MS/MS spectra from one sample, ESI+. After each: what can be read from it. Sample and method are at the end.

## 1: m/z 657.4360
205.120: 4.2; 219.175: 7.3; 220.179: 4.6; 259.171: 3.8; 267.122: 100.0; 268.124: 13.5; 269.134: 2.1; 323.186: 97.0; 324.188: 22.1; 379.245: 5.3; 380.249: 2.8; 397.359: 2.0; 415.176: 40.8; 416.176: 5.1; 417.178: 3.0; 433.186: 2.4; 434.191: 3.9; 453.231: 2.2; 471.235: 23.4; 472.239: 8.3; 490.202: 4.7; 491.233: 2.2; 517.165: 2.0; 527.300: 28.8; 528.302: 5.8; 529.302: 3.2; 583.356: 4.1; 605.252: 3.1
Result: [M+H]+ of C39H60O8; best candidate, uncertain: CC(C)(C)c1cc(CCC(=O)OCC(CO)(CO)COC(=O)CCc2cc(C(C)(C)C)c(O)c(C(C)(C)C)c2)cc(C(C)(C)C)c1O. Likely class: Benzene and substituted derivatives. (p = 0.63). Observed at 493 s.
Fragment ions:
- 527.300 C31H43O7+
- 471.235 C27H35O7+
- 415.176 C23H27O7+
- 323.186 C18H27O5+
- 267.122 C14H19O5+
Candidates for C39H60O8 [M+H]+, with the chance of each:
- CC(C)(C)c1cc(CCC(=O)OCC(CO)(CO)COC(=O)CCc2cc(C(C)(C)C)c(O)c(C(C)(C)C)c2)cc(C(C)(C)C)c1O 0.63
- CC(C)(C)c1cc(CCC(=O)OCC(C)(COC(=O)CCc2cc(C(C)(C)C)c(O)c(C(C)(C)C)c2)C(O)O)cc(C(C)(C)C)c1O 0.07
- something else 0.30

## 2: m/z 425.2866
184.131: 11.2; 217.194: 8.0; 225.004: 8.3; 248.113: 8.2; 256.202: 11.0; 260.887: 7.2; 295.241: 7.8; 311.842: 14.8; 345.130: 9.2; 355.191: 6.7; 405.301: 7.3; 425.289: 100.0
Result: Ion formula probably C22H42NaO6+. Another ion of the same compound would help confirm this. Observed at 494 s.

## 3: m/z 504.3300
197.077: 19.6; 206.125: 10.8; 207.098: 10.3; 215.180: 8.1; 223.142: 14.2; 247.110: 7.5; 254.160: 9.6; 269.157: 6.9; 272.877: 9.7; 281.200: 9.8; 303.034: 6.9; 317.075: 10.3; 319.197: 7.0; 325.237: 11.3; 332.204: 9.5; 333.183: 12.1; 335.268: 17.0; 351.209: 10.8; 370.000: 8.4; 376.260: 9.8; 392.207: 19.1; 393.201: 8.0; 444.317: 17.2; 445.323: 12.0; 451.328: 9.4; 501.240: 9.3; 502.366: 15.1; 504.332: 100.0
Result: Ion formula probably C27H47NNaO6+. A better scan would help confirm this. Observed at 496 s.

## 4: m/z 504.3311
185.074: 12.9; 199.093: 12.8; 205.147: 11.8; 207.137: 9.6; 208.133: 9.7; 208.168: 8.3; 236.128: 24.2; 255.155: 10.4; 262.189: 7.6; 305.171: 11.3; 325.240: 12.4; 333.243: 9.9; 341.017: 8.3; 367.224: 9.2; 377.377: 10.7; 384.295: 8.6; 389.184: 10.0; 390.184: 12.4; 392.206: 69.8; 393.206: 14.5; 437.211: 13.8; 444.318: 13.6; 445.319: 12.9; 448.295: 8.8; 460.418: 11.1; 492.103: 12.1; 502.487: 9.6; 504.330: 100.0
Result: Ion formula probably C27H47NNaO6+. A better scan would help confirm this. Observed at 497 s.

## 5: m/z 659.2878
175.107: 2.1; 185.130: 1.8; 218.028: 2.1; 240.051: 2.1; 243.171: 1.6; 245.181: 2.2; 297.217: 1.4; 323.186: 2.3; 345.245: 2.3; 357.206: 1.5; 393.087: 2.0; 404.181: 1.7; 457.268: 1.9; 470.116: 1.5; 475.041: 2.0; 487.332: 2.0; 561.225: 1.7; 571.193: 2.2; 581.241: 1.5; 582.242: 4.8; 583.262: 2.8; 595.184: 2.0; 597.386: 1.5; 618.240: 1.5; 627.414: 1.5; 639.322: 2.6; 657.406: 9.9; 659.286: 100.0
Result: Losses from the precursor: C6H6 to 581.241. Formula: undetermined. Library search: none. Observed at 500 s.

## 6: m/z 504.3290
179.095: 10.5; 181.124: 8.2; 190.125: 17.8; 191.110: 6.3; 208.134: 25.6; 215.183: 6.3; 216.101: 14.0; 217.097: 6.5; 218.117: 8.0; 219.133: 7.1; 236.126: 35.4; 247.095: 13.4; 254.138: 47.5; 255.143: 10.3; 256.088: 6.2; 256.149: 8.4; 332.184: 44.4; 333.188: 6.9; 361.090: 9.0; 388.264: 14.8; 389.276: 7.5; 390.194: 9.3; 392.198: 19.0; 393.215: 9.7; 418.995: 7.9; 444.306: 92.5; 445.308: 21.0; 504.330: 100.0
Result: Ion formula probably C27H47NNaO6+. (p = 0.61). Observed at 502 s.
Fragment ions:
- 504.330 precursor
- 444.306 C25H43NNaO4+ (loss of C2H4O2)
- 332.184 C17H27NNaO4+
- 254.138 C13H20NO4+
- 247.095 C12H16NaO4+
- 236.126 C11H19NNaO3+
- 218.117 C13H16NO2+
- 216.101 C13H14NO2+
- 208.134 C12H18NO2+
- 179.095 C10H13NO2+•

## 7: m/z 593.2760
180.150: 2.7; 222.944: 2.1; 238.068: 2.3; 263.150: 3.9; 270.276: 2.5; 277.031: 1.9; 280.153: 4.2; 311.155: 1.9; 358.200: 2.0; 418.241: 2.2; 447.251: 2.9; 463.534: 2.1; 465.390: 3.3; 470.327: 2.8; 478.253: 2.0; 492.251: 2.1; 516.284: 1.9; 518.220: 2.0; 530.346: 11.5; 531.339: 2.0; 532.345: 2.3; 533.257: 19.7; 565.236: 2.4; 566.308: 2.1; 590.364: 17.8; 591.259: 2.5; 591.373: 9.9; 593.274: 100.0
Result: Ion formula probably C35H37N4O5+. A better scan would help confirm this. Observed at 505 s.

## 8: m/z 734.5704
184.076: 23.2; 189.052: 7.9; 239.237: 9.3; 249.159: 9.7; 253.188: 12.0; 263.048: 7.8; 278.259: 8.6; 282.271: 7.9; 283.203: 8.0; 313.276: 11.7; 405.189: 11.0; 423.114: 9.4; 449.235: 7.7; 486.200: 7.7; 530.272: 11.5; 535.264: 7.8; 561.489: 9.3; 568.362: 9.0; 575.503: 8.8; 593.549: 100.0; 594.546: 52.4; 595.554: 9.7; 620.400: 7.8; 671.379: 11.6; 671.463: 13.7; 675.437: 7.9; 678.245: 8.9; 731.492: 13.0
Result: Ion formula probably C40H81NO8P+. Likely class: Glycerophospholipids. (p = 0.81). Observed at 516 s.
Fragment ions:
- 594.546 C37H72NO4+
- 593.549 C38H73O4+
- 575.503 C37H67O4+
- 313.276 C22H35N+•
- 283.203 C13H32O4P+
- 239.237 C16H31O+
- 189.052 C4H14O6P+
- 184.076 C12H10NO+

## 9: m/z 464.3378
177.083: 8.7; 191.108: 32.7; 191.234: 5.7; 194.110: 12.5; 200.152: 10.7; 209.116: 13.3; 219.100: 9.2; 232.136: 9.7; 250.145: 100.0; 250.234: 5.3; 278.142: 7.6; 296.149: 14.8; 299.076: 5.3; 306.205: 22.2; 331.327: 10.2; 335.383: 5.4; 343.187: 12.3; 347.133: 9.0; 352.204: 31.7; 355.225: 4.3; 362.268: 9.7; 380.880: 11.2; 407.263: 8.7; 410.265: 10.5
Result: Ion formula probably C27H46NO5+. A better scan would help confirm this. Observed at 523 s.

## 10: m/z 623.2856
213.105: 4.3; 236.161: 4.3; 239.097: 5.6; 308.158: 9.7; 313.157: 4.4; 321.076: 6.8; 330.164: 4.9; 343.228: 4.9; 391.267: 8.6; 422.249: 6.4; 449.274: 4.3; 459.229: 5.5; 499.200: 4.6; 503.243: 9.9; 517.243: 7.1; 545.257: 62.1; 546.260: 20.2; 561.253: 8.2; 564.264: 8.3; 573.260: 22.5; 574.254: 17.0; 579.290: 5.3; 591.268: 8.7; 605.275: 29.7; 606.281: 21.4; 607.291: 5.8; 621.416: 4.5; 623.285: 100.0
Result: C36H39N4O6+; most likely C36H38N4O6 as [M+H]+. No structure assigned. Observed at 525 s.

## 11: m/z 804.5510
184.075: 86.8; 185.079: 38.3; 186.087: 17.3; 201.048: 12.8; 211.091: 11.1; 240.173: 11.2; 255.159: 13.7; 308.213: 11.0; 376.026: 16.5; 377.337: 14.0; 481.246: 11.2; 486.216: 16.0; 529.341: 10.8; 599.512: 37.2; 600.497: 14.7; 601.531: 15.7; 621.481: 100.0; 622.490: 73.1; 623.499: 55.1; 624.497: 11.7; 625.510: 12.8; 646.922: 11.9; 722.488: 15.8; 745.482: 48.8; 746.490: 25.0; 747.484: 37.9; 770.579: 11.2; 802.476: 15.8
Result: Tentatively the lipid PC 38:7 (C46H78NO8P, [M+H]+). (p = 0.57). Observed at 528 s.
Fragment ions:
- 747.484 C42H70NO8P+•
- 746.490 C43H71O8P+•
- 745.482 C43H70O8P+ (loss of C3H9N)
- 623.499 C34H72O7P+
- 600.497 C38H66NO4+
- 529.341 C32H50O4P+
- 255.159 C14H23O4+
- 240.173 C10H27NO3P+
- 184.075 C12H10NO+

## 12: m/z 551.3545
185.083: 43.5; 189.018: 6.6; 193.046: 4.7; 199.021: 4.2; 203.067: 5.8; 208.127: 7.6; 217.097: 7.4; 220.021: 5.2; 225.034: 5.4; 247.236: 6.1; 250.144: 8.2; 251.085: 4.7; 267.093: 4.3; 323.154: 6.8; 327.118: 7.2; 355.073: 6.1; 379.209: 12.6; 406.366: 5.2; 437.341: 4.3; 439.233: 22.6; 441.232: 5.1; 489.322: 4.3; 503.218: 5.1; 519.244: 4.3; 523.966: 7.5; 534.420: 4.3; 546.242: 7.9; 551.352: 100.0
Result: Ion formula probably C29H52NaO8+. A better scan would help confirm this. Observed at 534 s.

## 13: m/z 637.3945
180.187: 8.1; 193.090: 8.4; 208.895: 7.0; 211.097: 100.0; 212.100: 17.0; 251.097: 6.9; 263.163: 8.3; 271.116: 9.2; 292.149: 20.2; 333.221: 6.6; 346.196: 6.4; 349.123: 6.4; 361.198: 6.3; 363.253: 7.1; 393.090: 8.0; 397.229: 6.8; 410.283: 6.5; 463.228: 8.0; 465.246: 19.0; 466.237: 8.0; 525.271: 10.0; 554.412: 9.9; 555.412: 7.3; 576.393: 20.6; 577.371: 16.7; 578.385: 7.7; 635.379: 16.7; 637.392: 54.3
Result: Ion formula probably C35H57O10+. (p = 0.85). Observed at 534 s.
Fragment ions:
- 637.392 precursor
- 577.371 C33H53O8+ (loss of C2H4O2)
- 525.271 C27H41O10+
- 465.246 C25H37O8+
- 363.253 C22H35O4+
- 333.221 C24H29O+
- 263.163 C16H23O3+
- 211.097 C11H15O4+

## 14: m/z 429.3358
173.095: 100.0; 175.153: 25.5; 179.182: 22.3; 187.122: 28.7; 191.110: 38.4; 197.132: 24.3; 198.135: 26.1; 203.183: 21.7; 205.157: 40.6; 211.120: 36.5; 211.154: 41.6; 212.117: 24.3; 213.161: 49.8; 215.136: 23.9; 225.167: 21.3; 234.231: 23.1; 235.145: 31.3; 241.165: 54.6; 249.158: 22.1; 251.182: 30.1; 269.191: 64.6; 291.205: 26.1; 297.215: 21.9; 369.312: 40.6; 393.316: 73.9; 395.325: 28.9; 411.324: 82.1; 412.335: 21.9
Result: The ion is C28H45O3+. Some main peaks are unassigned, so the spectrum may be mixed. Observed at 535 s.

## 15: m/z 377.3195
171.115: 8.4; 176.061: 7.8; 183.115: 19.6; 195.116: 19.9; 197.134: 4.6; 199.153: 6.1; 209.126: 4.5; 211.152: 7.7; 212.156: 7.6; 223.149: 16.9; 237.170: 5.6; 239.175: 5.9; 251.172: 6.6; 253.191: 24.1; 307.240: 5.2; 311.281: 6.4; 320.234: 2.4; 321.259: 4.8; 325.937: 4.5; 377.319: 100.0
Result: Ion formula probably C28H41+. A better scan would help confirm this. Observed at 536 s.

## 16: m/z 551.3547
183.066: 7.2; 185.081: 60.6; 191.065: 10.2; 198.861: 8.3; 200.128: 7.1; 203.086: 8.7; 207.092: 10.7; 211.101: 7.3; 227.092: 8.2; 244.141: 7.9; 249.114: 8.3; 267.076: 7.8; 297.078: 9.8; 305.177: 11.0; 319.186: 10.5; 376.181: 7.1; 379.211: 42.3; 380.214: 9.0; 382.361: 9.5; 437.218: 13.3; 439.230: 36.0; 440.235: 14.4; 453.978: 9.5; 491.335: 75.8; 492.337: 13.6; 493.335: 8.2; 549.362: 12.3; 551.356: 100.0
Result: Ion formula probably C29H52NaO8+. A better scan would help confirm this. Observed at 541 s.

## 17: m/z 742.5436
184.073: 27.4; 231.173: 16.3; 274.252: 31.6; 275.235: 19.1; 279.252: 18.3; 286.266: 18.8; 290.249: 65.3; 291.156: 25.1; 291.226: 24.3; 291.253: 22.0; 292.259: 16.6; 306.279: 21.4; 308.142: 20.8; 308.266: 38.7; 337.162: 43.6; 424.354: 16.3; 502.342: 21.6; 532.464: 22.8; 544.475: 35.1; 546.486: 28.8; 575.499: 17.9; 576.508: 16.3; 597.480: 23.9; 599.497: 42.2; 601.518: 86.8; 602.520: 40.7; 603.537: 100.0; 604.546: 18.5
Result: Ion formula probably C41H76NO10+. A better scan would help confirm this. Observed at 541 s.

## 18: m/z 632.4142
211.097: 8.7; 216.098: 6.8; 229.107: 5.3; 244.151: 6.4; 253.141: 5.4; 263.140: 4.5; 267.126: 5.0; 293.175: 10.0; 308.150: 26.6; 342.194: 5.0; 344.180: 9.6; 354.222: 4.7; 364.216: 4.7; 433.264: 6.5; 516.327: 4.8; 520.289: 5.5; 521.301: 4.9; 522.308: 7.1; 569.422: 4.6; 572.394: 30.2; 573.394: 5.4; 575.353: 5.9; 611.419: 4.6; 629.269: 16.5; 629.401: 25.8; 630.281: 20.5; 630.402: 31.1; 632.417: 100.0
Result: Ion formula probably C36H58NO8+. A better scan would help confirm this. Observed at 543 s.

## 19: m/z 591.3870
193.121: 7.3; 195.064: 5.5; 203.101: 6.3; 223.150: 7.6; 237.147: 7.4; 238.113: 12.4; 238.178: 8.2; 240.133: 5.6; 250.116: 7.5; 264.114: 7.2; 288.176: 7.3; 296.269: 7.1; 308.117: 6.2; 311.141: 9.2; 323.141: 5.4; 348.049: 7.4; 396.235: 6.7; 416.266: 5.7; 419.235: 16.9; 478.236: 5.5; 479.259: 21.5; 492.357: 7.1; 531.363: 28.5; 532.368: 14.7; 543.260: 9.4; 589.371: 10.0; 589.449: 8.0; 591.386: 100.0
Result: Ion formula probably C32H56NaO8+. Observed at 544 s.

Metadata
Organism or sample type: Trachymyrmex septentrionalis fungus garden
Mass spectrometer: maXis
Study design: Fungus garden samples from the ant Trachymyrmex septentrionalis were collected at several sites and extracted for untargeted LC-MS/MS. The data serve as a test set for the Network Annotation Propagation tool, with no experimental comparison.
Extract: dichloromethane/methanol
Material: fungus garden
Method: C18 reversed phase, ESI, maXis Q-TOF
Dataset: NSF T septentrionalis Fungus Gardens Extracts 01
